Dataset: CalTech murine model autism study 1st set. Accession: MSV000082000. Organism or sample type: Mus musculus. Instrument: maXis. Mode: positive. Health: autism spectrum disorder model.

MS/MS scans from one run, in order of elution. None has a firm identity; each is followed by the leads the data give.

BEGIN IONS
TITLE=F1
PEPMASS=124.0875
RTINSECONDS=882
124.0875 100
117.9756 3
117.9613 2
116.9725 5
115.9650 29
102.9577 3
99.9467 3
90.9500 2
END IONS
Ion formula probably C6H10N3+. This scan alone may not settle the call.

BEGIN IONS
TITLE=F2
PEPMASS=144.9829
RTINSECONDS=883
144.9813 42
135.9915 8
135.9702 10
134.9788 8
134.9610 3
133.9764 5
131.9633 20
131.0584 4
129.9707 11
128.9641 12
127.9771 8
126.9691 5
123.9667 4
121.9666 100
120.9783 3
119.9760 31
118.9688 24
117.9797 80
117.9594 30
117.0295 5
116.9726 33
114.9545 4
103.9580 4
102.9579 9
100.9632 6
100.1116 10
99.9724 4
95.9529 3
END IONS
Likely inorganic or metal-containing ion.

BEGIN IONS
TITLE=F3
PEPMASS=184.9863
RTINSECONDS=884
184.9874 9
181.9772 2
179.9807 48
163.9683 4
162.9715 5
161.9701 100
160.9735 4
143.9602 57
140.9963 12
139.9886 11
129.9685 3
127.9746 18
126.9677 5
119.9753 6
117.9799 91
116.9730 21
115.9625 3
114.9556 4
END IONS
Likely inorganic or metal-containing ion.

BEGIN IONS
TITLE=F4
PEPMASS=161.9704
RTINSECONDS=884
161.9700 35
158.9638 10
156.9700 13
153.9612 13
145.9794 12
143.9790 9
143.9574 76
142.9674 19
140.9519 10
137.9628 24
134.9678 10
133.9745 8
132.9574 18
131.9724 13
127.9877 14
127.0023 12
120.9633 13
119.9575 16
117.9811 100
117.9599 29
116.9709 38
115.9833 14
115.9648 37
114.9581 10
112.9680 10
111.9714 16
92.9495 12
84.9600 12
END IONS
Likely inorganic or metal-containing ion. This scan alone may not settle the call.

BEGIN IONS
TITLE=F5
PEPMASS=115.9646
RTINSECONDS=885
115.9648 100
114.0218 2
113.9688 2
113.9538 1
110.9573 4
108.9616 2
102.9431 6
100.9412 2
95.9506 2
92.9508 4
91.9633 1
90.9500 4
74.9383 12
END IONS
Likely inorganic or metal-containing ion. This scan alone may not settle the call.

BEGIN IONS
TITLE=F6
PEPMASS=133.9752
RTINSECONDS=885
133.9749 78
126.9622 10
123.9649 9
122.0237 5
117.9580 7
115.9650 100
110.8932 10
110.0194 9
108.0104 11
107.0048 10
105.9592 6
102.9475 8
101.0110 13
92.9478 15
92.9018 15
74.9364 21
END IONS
Likely inorganic or metal-containing ion.

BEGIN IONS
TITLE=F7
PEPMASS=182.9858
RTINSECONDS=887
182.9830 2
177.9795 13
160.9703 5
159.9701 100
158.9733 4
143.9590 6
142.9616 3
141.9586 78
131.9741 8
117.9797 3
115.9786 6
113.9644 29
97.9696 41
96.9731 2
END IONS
Likely inorganic or metal-containing ion.

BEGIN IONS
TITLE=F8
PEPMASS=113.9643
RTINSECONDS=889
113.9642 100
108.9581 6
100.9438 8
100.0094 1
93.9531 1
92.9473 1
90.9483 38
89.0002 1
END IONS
Probably not a sample metabolite as such: iron adduct ion, FeC2H4NO+.

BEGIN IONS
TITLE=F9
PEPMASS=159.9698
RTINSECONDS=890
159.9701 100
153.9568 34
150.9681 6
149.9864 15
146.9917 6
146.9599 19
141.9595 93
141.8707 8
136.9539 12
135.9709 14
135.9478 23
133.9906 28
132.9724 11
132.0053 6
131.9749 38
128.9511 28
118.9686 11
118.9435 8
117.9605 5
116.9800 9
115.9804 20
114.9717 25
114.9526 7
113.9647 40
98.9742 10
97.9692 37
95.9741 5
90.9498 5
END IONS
Likely inorganic or metal-containing ion.

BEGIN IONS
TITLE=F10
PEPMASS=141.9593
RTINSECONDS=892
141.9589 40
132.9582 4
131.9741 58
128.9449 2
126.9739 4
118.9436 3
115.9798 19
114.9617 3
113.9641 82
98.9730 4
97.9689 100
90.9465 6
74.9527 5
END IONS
Likely inorganic or metal-containing ion.

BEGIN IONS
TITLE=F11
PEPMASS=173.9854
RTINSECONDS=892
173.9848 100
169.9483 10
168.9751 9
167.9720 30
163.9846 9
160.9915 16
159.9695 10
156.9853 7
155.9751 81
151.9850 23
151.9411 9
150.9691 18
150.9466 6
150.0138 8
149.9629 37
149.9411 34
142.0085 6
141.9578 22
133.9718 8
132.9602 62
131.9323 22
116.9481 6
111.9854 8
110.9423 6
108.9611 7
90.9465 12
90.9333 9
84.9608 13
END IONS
Ion formula probably C5H4NO4S+.

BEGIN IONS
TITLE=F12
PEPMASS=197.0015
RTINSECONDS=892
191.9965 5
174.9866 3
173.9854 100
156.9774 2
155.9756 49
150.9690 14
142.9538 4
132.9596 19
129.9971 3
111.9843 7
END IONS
Likely inorganic or metal-containing ion.

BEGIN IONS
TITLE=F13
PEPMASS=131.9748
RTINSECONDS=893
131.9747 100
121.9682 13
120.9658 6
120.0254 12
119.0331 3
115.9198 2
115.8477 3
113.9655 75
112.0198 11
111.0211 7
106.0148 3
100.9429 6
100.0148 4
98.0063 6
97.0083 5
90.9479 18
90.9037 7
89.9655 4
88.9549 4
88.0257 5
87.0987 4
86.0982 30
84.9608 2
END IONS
Likely inorganic or metal-containing ion.

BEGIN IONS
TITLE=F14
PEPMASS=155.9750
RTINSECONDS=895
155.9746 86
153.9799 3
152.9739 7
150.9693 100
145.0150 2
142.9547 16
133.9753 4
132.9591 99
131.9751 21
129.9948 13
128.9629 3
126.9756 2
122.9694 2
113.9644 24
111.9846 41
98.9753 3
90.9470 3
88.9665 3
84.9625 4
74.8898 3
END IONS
Likely inorganic or metal-containing ion.

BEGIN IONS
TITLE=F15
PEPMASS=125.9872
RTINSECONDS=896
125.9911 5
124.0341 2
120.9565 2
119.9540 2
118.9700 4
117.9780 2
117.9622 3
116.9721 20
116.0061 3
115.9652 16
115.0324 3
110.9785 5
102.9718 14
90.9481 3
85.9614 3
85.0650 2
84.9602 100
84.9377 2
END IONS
Likely inorganic or metal-containing ion.
